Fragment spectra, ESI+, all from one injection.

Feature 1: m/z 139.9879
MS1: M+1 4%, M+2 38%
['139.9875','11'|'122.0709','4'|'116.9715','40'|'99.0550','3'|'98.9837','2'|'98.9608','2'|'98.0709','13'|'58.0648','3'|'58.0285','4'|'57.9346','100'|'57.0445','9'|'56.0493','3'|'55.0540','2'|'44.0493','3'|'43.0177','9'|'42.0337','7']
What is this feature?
Reads as inorganic or metal-containing ion. Confidence 0.80. It comes off at 716 s. CE 35.

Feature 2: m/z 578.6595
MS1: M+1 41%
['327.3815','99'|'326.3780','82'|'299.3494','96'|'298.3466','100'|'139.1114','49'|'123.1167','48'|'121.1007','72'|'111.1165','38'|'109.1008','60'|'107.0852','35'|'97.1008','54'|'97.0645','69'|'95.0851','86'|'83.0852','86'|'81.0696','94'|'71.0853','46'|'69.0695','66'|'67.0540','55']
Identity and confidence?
Ion formula C40H84N+; adduct and structure open. It comes off at 717 s. CE 35.

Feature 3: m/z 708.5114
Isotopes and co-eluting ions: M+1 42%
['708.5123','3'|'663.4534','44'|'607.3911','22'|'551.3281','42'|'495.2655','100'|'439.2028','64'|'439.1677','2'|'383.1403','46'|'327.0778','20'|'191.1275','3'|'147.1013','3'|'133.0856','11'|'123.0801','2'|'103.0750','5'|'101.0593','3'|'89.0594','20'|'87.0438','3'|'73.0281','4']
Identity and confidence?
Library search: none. No confident formula. Fragments with one fitting formula: 133.0856 C6H13O3+, 103.0750 C5H11O2+, 89.0594 C4H9O2+. Often a marker: 89.0594 (polyethylene glycol unit); isomers are possible. It comes off at 717 s. CE 35.

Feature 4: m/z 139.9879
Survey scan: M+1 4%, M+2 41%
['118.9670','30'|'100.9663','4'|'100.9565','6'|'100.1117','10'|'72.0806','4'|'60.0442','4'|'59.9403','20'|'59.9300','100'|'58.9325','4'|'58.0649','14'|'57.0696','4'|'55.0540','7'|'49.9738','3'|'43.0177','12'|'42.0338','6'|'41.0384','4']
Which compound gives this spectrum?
Reads as inorganic or metal-containing ion. Confidence 0.80. It comes off at 717 s. CE 35.

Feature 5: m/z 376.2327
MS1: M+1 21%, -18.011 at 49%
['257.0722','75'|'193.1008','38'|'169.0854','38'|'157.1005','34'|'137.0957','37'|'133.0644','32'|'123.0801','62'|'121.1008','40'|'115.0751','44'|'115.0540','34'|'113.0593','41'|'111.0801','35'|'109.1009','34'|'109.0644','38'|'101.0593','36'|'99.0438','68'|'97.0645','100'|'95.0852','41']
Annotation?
C18H34NO7+; most likely C18H30O7 as [M+NH4]+. No structure assigned. Confidence 0.75. It comes off at 717 s. CE 35.
Fragment ions: m/z 95.0852 C7H11+ | m/z 97.0645 C6H9O+ | m/z 99.0438 C5H7O2+ | m/z 101.0593 C5H9O2+ | m/z 109.0644 C7H9O+ | m/z 109.1009 C8H13+ | m/z 111.0801 C7H11O+ | m/z 113.0593 C6H9O2+ | m/z 115.0540 C9H7+ | m/z 115.0751 C6H11O2+ | m/z 121.1008 C9H13+ | m/z 123.0801 C8H11O+ | m/z 133.0644 C9H9O+ | m/z 137.0957 C9H13O+ | m/z 157.1005 C12H13+ | m/z 169.0854 C9H13O3+ | m/z 193.1008 C15H13+

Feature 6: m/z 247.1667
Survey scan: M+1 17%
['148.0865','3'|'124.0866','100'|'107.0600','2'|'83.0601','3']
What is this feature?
Ion formula probably C12H19N6+. Confidence 0.74. It comes off at 717 s. CE 35.
Fragment ions: m/z 124.0866 C6H10N3+

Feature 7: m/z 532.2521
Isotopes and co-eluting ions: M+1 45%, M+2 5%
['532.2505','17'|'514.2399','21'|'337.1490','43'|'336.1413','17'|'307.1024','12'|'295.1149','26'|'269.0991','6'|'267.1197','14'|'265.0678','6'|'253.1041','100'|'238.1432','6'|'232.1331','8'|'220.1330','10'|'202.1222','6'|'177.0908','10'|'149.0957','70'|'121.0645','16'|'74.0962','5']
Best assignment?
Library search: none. Formula candidates: C26H39NNaO9+ 0.81. Top candidate: [M+Na]+ of C26H39NO9. Under C26H39NNaO9+: main product ions: 514.2399 C26H37NNaO8+, 337.1490 C14H25O9+, 336.1413 C15H23NNaO6+, 307.1024 C12H19O9+, 295.1149 C13H20NaO6+, 269.0991 C11H18NaO6+, 267.1197 C12H20NaO5+, 265.0678 C11H14NaO6+, 253.1041 C11H18NaO5+, 238.1432 C13H20NO3+, 232.1331 C14H18NO2+, 220.1330 C13H18NO2+, 202.1222 C13H16NO+, 177.0908 C11H13O2+, 149.0957 C10H13O+, 121.0645 C8H9O+, 74.0962 C4H12N+. Precursor loses H2O to 514.2399. It comes off at 718 s. CE 35.

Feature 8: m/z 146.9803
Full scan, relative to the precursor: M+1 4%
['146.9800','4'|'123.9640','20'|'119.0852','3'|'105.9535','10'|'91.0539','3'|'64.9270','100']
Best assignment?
Reads as inorganic or metal-containing ion. A better scan would help confirm this. Confidence 0.78. It comes off at 718 s. CE 35.

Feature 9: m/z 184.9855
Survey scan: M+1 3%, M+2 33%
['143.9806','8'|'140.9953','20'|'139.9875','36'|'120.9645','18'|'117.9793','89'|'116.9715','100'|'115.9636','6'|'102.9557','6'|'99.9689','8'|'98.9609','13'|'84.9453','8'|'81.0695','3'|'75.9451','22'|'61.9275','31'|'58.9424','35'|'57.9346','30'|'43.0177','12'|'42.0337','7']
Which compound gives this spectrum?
Reads as inorganic or metal-containing ion. Confidence 0.80. It comes off at 718 s. CE 35.

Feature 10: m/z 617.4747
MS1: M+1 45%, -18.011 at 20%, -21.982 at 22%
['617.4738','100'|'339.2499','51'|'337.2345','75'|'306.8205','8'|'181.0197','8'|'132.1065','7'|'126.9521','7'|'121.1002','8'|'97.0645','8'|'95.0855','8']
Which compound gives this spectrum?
Ion formula probably C36H66NaO6+. Confidence 0.64. It comes off at 718 s. CE 35.
Fragment ions: m/z 95.0855 C7H11+ | m/z 97.0645 C6H9O+ | m/z 121.1002 C9H13+ | m/z 337.2345 C18H34NaO4+ | m/z 339.2499 C18H36NaO4+ | m/z 617.4738 precursor

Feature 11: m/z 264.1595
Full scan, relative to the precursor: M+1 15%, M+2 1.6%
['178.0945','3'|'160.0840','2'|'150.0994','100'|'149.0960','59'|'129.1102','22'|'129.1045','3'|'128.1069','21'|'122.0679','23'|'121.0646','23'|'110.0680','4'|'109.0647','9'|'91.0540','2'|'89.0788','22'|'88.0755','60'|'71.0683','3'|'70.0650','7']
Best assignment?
C15H22NO3+; most likely C15H21NO3 as [M+H]+. No structure assigned. Much of the strong signal is not assigned to this ion. It comes off at 720 s. CE 35.

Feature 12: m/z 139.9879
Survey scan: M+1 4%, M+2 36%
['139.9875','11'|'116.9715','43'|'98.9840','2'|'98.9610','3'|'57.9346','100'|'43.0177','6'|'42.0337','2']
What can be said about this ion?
Reads as inorganic or metal-containing ion. Confidence 0.80. It comes off at 720 s. CE 35.

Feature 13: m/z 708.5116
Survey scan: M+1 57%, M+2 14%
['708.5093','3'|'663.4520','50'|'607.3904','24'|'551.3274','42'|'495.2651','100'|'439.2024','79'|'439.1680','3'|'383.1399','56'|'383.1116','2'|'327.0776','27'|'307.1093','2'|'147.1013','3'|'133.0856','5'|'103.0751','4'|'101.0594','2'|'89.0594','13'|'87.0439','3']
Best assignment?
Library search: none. Formula candidates: C44H71NO4P+ 0.15. Precursor loses C2H7N to 663.4520. Fragments with one fitting formula: 133.0856 C6H13O3+, 89.0594 C4H9O2+. It comes off at 720 s. CE 35.

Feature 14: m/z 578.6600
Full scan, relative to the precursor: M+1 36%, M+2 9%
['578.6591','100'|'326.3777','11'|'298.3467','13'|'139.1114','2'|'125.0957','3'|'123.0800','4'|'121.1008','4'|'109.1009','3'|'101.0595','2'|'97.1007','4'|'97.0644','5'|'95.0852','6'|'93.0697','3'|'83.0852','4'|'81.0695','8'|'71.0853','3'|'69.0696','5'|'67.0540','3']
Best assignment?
Ion formula C40H84N+; adduct and structure open. It comes off at 720 s. CE 35.

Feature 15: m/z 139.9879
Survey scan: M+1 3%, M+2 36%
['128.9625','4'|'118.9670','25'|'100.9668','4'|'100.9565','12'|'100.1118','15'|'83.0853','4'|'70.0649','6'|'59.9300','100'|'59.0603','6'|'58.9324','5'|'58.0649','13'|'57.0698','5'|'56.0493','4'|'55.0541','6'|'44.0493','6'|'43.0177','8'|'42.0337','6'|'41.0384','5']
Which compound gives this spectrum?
Reads as inorganic or metal-containing ion. Confidence 0.80. It comes off at 721 s. CE 35.

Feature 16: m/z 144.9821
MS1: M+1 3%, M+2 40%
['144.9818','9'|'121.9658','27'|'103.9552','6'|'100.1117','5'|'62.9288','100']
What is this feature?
Reads as inorganic or metal-containing ion. Confidence 0.80. It comes off at 721 s. CE 35.

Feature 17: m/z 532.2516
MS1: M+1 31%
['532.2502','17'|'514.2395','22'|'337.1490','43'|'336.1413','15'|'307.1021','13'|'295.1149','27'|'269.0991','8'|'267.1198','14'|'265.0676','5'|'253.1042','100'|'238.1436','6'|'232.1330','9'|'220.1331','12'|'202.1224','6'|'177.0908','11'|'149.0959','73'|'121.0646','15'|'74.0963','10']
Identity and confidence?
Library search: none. Formula candidates: C26H39NNaO9+ 0.84. Top candidate: [M+Na]+ of C26H39NO9. Under C26H39NNaO9+: peaks explained: 514.2395 C26H37NNaO8+, 337.1490 C14H25O9+, 336.1413 C15H23NNaO6+, 307.1021 C12H19O9+, 295.1149 C13H20NaO6+, 269.0991 C11H18NaO6+, 267.1198 C12H20NaO5+, 265.0676 C11H14NaO6+, 253.1042 C11H18NaO5+, 238.1436 C13H20NO3+, 232.1330 C14H18NO2+, 220.1331 C13H18NO2+, 202.1224 C13H16NO+, 177.0908 C11H13O2+, 149.0959 C10H13O+, 121.0646 C8H9O+, 74.0963 C4H12N+. Precursor loses H2O to 514.2395. It comes off at 721 s. CE 35.

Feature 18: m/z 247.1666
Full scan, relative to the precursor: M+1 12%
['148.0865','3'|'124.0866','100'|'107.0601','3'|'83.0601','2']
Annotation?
Ion formula probably C12H19N6+. Confidence 0.74. It comes off at 721 s. CE 35.
Fragment ions: m/z 124.0866 C6H10N3+

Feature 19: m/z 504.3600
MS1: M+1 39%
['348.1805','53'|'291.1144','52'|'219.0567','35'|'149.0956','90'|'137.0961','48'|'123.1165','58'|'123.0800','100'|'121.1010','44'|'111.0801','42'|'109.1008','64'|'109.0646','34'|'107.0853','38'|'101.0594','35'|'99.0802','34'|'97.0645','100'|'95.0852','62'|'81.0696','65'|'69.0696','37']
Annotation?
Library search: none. Formula candidates: C30H51NO3P+ 0.27. Fragments with one fitting formula: 149.0956 C10H13O+, 137.0961 C9H13O+, 123.1165 C9H15+, 123.0800 C8H11O+, 121.1010 C9H13+, 111.0801 C7H11O+, 109.1008 C8H13+, 109.0646 C7H9O+, 107.0853 C8H11+, 101.0594 C5H9O2+, 99.0802 C6H11O+, 97.0645 C6H9O+, 95.0852 C7H11+, 81.0696 C6H9+, 69.0696 C5H9+. It comes off at 721 s. CE 35.

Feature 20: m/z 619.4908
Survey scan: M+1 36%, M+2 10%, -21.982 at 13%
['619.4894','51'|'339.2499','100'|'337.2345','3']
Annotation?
Ion formula probably C36H68NaO6+. Confidence 0.57. It comes off at 722 s. CE 35.
Fragment ions: m/z 339.2499 C18H36NaO4+ | m/z 619.4894 precursor

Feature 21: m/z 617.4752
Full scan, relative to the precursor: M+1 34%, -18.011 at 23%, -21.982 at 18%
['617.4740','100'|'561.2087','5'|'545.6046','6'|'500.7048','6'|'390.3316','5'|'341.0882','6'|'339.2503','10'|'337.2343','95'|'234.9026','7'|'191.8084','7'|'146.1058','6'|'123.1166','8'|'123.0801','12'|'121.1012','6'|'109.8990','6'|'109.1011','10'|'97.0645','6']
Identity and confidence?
Ion formula probably C36H66NaO6+. Confidence 0.76. It comes off at 722 s. CE 35.
Fragment ions: m/z 97.0645 C6H9O+ | m/z 109.1011 C8H13+ | m/z 121.1012 C9H13+ | m/z 123.0801 C8H11O+ | m/z 123.1166 C9H15+ | m/z 337.2343 C18H34NaO4+ | m/z 339.2503 C18H36NaO4+ | m/z 617.4740 precursor

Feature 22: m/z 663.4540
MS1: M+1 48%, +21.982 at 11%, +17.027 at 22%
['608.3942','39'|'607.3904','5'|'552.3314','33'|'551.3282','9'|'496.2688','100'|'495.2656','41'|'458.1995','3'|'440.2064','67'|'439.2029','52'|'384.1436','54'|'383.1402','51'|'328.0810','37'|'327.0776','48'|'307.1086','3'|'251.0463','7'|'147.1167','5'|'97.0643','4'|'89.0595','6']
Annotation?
Likely Tris(2,4-di-tert-butylphenyl)phosphate, CC(C)(C)c1ccc(OP(=O)(Oc2ccc(C(C)(C)C)cc2C(C)(C)C)Oc2ccc(C(C)(C)C)cc2C(C)(C)C)c(C(C)(C)C)c1 (C42H63O4P, [M+H]+). It comes off at 722 s. CE 35.

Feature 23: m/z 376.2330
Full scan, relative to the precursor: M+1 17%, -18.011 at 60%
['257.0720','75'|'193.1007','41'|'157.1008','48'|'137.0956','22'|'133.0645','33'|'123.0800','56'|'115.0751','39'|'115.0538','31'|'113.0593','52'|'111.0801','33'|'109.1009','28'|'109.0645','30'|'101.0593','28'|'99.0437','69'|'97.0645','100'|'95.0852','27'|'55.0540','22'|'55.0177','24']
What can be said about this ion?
C18H34NO7+; most likely C18H30O7 as [M+NH4]+. No structure assigned. Confidence 0.76. It comes off at 722 s. CE 35.
Fragment ions: m/z 55.0177 C3H3O+ | m/z 55.0540 C4H7+ | m/z 95.0852 C7H11+ | m/z 97.0645 C6H9O+ | m/z 99.0437 C5H7O2+ | m/z 101.0593 C5H9O2+ | m/z 109.0645 C7H9O+ | m/z 109.1009 C8H13+ | m/z 111.0801 C7H11O+ | m/z 113.0593 C6H9O2+ | m/z 115.0538 C9H7+ | m/z 115.0751 C6H11O2+ | m/z 123.0800 C8H11O+ | m/z 133.0645 C9H9O+ | m/z 137.0956 C9H13O+ | m/z 157.1008 C12H13+ | m/z 193.1007 C15H13+

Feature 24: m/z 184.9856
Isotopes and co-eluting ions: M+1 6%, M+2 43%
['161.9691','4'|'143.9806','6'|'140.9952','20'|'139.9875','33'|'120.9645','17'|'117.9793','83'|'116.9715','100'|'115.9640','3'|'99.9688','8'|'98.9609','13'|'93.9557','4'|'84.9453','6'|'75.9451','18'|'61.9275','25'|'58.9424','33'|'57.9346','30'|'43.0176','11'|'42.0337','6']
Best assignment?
Reads as inorganic or metal-containing ion. Confidence 0.80. It comes off at 722 s. CE 35.

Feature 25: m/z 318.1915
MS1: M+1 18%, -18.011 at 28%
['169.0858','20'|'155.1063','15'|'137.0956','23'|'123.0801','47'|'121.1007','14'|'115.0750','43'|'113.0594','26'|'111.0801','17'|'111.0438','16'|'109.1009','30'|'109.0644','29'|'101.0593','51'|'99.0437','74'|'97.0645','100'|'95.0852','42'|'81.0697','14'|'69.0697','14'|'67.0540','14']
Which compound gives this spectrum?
C15H28NO6+; most likely C15H24O6 as [M+NH4]+. No structure assigned. Confidence 0.88. It comes off at 722 s. CE 35.
Candidates for C15H24O6 [M+NH4]+, with the chance of each: CC=COC1C(C2COC(C)(C)O2)OC2OC(C)(C)OC21 11% | not listed 89%
Fragment ions: m/z 67.0540 C5H7+ | m/z 69.0697 C5H9+ | m/z 81.0697 C6H9+ | m/z 95.0852 C7H11+ | m/z 97.0645 C6H9O+ | m/z 99.0437 C5H7O2+ | m/z 101.0593 C5H9O2+ | m/z 109.0644 C7H9O+ | m/z 109.1009 C8H13+ | m/z 111.0438 C6H7O2+ | m/z 111.0801 C7H11O+ | m/z 113.0594 C6H9O2+ | m/z 115.0750 C6H11O2+ | m/z 121.1007 C9H13+ | m/z 123.0801 C8H11O+ | m/z 137.0956 C9H13O+ | m/z 155.1063 C9H15O2+ | m/z 169.0858 C9H13O3+

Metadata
Source: Homo sapiens
Acquired on: Thermo Orbitrap Fusion Lumos Tribrid
Study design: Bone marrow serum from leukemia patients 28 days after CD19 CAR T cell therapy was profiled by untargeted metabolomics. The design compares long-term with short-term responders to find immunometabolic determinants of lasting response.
Time: day 28 after CAR T infusion
Treatment: CD19 CAR T cell therapy
Clinical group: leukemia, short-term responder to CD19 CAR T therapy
Method: reversed-phase positive
Material: bone marrow serum
Project: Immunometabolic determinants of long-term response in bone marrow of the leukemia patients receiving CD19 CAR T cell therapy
